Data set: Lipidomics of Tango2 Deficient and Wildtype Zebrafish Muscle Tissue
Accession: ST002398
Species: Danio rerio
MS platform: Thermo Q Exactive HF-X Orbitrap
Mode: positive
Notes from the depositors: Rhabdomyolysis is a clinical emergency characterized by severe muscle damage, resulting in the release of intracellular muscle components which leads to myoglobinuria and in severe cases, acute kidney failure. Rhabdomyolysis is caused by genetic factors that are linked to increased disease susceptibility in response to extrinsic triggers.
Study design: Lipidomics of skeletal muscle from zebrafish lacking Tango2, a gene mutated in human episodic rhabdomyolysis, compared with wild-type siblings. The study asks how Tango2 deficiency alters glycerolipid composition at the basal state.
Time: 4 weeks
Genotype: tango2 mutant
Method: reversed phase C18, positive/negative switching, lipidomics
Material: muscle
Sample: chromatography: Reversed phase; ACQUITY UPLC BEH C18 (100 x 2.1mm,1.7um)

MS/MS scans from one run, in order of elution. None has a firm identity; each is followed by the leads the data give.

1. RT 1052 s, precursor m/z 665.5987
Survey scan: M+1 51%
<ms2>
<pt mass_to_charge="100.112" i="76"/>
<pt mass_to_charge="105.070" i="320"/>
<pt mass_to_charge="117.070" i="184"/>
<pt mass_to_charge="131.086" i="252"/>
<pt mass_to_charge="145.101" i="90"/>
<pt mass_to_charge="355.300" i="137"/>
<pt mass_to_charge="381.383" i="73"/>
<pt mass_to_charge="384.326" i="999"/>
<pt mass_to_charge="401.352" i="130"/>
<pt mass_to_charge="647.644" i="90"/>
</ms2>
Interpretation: Best ion formula, uncertain: C44H77N2O2+.
Peak assignments: 384.326 C26H42NO+; 355.300 C25H39O+; 145.101 C11H13+; 131.086 C10H11+; 117.070 C9H9+; 105.070 C8H9+; 100.112 C6H14N+
Ranked candidates for C44H76N2O2 [M+H]+: CCCCCCCCC=CCCCCCCCC(=O)NCc1cccc(CNC(=O)CCCCCCCC=CCCCCCCCC)c1: 0.08; CCCCCCCCC=CCCCCCCCC(=O)NCc1ccc(CNC(=O)CCCCCCCC=CCCCCCCCC)cc1: 0.05; none of these: 0.87

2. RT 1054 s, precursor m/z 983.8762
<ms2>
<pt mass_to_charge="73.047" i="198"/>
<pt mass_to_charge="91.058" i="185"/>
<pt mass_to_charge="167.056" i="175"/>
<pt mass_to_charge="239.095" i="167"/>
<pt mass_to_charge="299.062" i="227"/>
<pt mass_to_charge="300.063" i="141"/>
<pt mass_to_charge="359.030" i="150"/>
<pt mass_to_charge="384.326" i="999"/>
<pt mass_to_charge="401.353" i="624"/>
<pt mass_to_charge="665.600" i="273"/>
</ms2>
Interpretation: No confident formula. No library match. The spectrum may be mixed.

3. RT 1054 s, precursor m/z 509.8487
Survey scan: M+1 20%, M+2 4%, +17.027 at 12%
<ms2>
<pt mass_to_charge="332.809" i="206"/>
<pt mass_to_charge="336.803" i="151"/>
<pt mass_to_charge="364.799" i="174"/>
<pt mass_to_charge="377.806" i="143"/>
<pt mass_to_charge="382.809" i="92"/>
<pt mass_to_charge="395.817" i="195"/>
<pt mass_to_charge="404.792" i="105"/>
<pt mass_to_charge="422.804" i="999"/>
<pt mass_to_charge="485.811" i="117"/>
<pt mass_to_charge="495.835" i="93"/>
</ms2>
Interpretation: Reads as inorganic or metal-containing ion.

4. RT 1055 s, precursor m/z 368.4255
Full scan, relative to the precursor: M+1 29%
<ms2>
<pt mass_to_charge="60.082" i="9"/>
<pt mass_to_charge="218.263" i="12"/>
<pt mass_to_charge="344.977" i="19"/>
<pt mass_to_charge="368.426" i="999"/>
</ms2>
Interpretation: Best ion formula, uncertain: C25H54N+. A better scan would help confirm this.

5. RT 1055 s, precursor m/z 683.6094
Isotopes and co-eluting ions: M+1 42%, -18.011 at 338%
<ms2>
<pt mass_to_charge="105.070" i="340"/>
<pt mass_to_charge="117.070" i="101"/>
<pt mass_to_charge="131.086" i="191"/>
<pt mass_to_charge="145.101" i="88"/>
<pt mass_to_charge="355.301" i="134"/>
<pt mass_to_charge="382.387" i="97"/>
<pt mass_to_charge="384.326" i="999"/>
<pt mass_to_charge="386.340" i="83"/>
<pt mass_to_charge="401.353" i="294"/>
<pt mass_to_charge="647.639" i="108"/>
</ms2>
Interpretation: Candidate ion formulas, none certain: C44H79N2O3+ 0.89. If right, neutral C44H78N2O3, [M+H]+. Assuming C44H79N2O3+: peaks explained: 384.326 C26H42NO+, 355.301 C25H39O+, 145.101 C11H13+, 131.086 C10H11+, 117.070 C9H9+, 105.070 C8H9+. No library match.

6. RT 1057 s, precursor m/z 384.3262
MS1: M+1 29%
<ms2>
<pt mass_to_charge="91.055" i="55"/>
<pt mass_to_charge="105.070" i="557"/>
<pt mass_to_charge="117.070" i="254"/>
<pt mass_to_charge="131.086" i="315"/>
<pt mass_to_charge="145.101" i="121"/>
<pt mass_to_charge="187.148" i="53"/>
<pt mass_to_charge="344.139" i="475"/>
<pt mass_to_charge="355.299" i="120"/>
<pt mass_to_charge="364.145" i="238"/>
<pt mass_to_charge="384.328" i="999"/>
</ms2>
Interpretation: Best ion formula, uncertain: C26H42NO+.
Peak assignments: 384.328 precursor; 187.148 C14H19+; 145.101 C11H13+; 131.086 C10H11+; 117.070 C9H9+; 105.070 C8H9+; 91.055 C7H7+

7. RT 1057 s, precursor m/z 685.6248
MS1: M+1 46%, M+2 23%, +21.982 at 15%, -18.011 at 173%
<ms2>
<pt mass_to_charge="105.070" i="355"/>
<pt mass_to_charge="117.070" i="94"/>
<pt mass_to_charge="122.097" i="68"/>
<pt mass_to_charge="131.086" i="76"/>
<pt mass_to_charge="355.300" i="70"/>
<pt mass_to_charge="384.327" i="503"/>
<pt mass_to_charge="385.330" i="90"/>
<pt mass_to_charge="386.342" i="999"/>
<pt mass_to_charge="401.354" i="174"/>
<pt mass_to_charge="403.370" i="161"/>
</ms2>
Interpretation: Best ion formula, uncertain: C44H81N2O3+.
Peak assignments: 403.370 C26H47N2O+; 401.354 C26H45N2O+; 386.342 C26H44NO+; 384.327 C26H42NO+; 355.300 C25H39O+; 131.086 C10H11+; 122.097 C8H12N+; 117.070 C9H9+; 105.070 C8H9+
Ranked candidates for C44H80N2O3 [M+H]+: CCCCCCCCCCCCCCCCCC(=O)NCc1cccc(CNC(=O)CCCCCCCCCCC(O)CCCCCC)c1: 0.15; CCCCCCCCCCCCCCCCCC(=O)NCc1ccc(CNC(=O)CCCCCCCCCCC(O)CCCCCC)cc1 (in silico): 0.04; none of these: 0.81

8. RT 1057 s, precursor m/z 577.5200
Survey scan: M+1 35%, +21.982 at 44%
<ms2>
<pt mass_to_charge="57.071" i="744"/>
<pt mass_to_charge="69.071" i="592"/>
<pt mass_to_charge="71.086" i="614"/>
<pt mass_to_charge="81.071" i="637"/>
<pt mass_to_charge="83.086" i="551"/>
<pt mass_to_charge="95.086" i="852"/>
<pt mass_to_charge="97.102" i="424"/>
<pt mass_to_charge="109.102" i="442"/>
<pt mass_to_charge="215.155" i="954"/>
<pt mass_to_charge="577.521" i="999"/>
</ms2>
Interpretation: Composition C37H69O4+; not identified further.
Peak assignments: 577.521 precursor; 109.102 C8H13+; 97.102 C7H13+; 95.086 C7H11+; 83.086 C6H11+; 81.071 C6H9+; 71.086 C5H11+; 69.071 C5H9+; 57.071 C4H9+

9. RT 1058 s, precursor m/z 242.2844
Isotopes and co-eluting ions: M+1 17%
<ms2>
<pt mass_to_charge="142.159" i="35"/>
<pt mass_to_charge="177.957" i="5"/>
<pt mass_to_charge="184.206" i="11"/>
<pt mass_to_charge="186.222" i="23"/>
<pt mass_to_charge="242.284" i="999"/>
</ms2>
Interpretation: Likely Tetrabutylammonium, CCCC[N+](CCCC)(CCCC)CCCC or a close isomer (C16H36N, [M]+). Likely class: Organonitrogen compounds.
Peak assignments: 242.284 precursor; 186.222 C12H28N+ (C4H8 lost); 184.206 C12H26N+ (C4H10 lost); 142.159 C9H20N+
Ranked candidates for C16H36N [M]+: Tetrabutylammonium, CCCC[N+](CCCC)(CCCC)CCCC: 0.48; none of these: 0.52

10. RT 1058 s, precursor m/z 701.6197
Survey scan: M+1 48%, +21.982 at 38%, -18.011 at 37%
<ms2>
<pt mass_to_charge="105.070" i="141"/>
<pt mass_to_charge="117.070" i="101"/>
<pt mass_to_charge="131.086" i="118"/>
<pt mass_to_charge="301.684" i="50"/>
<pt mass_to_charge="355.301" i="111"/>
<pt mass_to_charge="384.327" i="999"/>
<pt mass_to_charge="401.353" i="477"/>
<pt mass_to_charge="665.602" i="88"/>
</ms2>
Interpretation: Best ion formula, uncertain: C44H81N2O4+. Likely class: Fatty Acyls.
Peak assignments: 665.602 C44H77N2O2+ (2 H2O lost); 401.353 C26H45N2O+; 384.327 C26H42NO+; 355.301 C25H39O+; 131.086 C10H11+; 117.070 C9H9+; 105.070 C8H9+
Ranked candidates for C44H80N2O4 [M+H]+: CCCCCCC(O)CCCCCCCCCCC(=O)NCc1cccc(CNC(=O)CCCCCCCCCCC(O)CCCCCC)c1: 0.33; none of these: 0.67

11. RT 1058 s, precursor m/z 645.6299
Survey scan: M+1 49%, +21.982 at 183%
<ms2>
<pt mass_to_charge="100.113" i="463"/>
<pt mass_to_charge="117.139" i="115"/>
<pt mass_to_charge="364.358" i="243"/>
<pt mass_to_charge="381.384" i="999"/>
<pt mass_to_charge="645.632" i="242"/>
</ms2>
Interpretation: Tentatively N-[6-[[(Z)-octadec-9-enoyl]amino]hexyl]octadec-9-enamide, CCCCCCCCC=CCCCCCCCC(=O)NCCCCCCNC(=O)CCCCCCCC=CCCCCCCCC or a related isomer (C42H80N2O2, [M+H]+).
Peak assignments: 645.632 precursor; 381.384 C24H49N2O+; 364.358 C24H46NO+; 117.139 C6H17N2+; 100.113 C6H14N+
Ranked candidates for C42H80N2O2 [M+H]+: N-[6-[[(Z)-octadec-9-enoyl]amino]hexyl]octadec-9-enamide, CCCCCCCCC=CCCCCCCCC(=O)NCCCCCCNC(=O)CCCCCCCC=CCCCCCCCC: 0.44; none of these: 0.56

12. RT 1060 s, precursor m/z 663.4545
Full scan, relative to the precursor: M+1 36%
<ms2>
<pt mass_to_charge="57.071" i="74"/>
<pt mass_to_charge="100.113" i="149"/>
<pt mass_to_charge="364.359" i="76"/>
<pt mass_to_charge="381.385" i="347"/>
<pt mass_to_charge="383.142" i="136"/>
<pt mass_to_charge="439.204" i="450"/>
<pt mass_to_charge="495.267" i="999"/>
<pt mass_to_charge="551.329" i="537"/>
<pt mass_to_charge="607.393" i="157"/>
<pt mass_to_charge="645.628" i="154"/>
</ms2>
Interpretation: Likely Tris(2,4-di-tert-butylphenyl)phosphate, CC(C)(C)c1ccc(OP(=O)(Oc2ccc(C(C)(C)C)cc2C(C)(C)C)Oc2ccc(C(C)(C)C)cc2C(C)(C)C)c(C(C)(C)C)c1 or a close isomer (C42H63O4P, [M+H]+). Likely class: Organic phosphoric acids and derivatives.
Peak assignments: 607.393 C38H56O4P+ (C4H8 lost); 551.329 C34H48O4P+; 495.267 C30H40O4P+; 439.204 C26H32O4P+; 383.142 C22H24O4P+; 57.071 C4H9+
Ranked candidates for C42H63O4P [M+H]+: Tris(2,4-di-tert-butylphenyl)phosphate, CC(C)(C)c1ccc(OP(=O)(Oc2ccc(C(C)(C)C)cc2C(C)(C)C)Oc2ccc(C(C)(C)C)cc2C(C)(C)C)c(C(C)(C)C)c1: 0.40; tris(3,5-ditert-butylphenyl) phosphate, CC(C)(C)c1cc(OP(=O)(Oc2cc(C(C)(C)C)cc(C(C)(C)C)c2)Oc2cc(C(C)(C)C)cc(C(C)(C)C)c2)cc(C(C)(C)C)c1: 0.03; none of these: 0.57

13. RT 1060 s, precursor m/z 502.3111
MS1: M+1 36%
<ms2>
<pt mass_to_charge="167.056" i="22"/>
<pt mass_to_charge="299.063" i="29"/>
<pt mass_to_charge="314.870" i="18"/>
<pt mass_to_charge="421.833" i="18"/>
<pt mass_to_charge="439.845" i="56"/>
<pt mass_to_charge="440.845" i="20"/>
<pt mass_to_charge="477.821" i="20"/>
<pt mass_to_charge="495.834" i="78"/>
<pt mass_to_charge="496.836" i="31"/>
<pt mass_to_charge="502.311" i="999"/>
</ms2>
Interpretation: Reads as siloxane background ion.

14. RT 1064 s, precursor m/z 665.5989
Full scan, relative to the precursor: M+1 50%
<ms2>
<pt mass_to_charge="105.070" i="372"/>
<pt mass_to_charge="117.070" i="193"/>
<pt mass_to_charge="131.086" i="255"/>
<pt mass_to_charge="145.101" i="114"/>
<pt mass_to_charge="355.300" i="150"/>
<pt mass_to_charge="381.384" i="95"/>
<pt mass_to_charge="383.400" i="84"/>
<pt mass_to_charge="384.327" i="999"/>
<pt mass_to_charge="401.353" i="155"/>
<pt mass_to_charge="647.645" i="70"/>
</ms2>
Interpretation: Best ion formula, uncertain: C44H77N2O2+.
Peak assignments: 401.353 C26H45N2O+; 384.327 C26H42NO+; 381.384 C24H49N2O+; 355.300 C25H39O+; 145.101 C11H13+; 131.086 C10H11+; 117.070 C9H9+; 105.070 C8H9+
Ranked candidates for C44H76N2O2 [M+H]+: CCCCCCCCC=CCCCCCCCC(=O)NCc1cccc(CNC(=O)CCCCCCCC=CCCCCCCCC)c1: 0.08; CCCCCCCCC=CCCCCCCCC(=O)NCc1ccc(CNC(=O)CCCCCCCC=CCCCCCCCC)cc1: 0.05; none of these: 0.87

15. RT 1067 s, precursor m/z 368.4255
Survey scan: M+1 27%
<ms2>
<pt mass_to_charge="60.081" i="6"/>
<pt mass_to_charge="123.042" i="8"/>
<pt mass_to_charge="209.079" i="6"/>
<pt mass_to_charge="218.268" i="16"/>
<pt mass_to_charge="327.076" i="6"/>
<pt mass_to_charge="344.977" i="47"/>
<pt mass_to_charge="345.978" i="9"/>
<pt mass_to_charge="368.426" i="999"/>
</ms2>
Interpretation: Best ion formula, uncertain: C25H54N+.
